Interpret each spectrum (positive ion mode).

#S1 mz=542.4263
57.070 135 C4H9+
71.086 226 C5H11+
85.101 140 C6H13+
89.060 999 C4H9O2+
133.086 382 C6H13O3+
177.112 84 C8H17O4+
203.758 58
265.971 57
267.177 61
377.330 59
Annotation?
[M+NH4]+ of C27H56O9; a weak lead is CCCCCCCCCCCOCCOCCOCCOCCOCCOCCOCCOCCO or something close to it. tR 6.7 min.
Chance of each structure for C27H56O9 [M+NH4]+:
59% CCCCCCCCCCCOCCOCCOCCOCCOCCOCCOCCOCCO
41% other

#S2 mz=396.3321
57.070 173 C4H9+
71.086 304 C5H11+
85.101 163 C6H13+
89.060 999 C4H9O2+
115.926 74
133.086 484 C6H13O3+
177.112 130 C8H17O4+
202.213 80
239.149 111 C10H23O6+
379.308 173
Best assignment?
[M+NH4]+ of C20H42O6; a weak lead is 2-[2-[2-[2-(2-decoxyethoxy)ethoxy]ethoxy]ethoxy]ethanol, CCCCCCCCCCOCCOCCOCCOCCOCCO or something close to it. tR 6.3 min.
Chance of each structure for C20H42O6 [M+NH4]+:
51% 2-[2-[2-[2-(2-decoxyethoxy)ethoxy]ethoxy]ethoxy]ethanol, CCCCCCCCCCOCCOCCOCCOCCOCCO
6% CCCCC(C)CCCCOCCOCCOCCOCCOCCO
5% CCCCCCC(C)CCOCCOCCOCCOCCOCCO
4% CC(C)CCCCCCCOCCOCCOCCOCCOCCO
4% CCCCCC(C)CCCOCCOCCOCCOCCOCCO
30% other

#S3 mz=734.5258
57.070 132 C4H9+
71.086 355 C5H11+
73.065 49 C4H9O+
85.101 217 C6H13+
87.044 140 C4H7O2+
89.060 999 C4H9O2+
117.091 43 C6H13O2+
133.086 416 C6H13O3+
177.112 56 C8H17O4+
215.200 44 C13H27O2+
What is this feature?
[M+NH4]+ of C35H72O14; a weak lead is CCCCCCCCCOCCOCCOCCOCCOCCOCCOCCOCCOCCOCCOCCOCCOCCO or something close to it. tR 5.9 min.
Chance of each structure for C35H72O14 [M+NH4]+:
40% CCCCCCCCCOCCOCCOCCOCCOCCOCCOCCOCCOCCOCCOCCOCCOCCO
60% other

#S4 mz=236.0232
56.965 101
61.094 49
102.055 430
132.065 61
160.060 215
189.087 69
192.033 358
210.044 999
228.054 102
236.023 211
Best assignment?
Likely calcium adduct ion: CaC9H10NO4+. tR 1.6 min.

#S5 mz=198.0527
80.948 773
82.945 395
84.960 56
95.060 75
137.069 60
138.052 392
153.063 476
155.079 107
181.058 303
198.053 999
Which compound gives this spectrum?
By mass alone: 95.060 C5H7N2+. tR 0.3 min.

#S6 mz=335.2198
57.070 159 C4H9+
71.086 302 C5H11+
85.101 274 C6H13+
89.060 999
95.086 77 C7H11+
133.086 167
215.835 75
233.154 278 C15H21O2+
268.108 78
335.219 691 precursor
Annotation?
Ion formula probably C18H32NaO4+. tR 6.3 min.

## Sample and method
Species: Homo sapiens
Instrument: Q Exactive
Method: C18 positive mode Q Exactive
Clinical group: sleep deprivation
Time: Visit1
Material: blood plasma
Sampling clock time: 17:20
Extract: methanol-water (4:1)
Study: ONR Primary - Human-Plasma
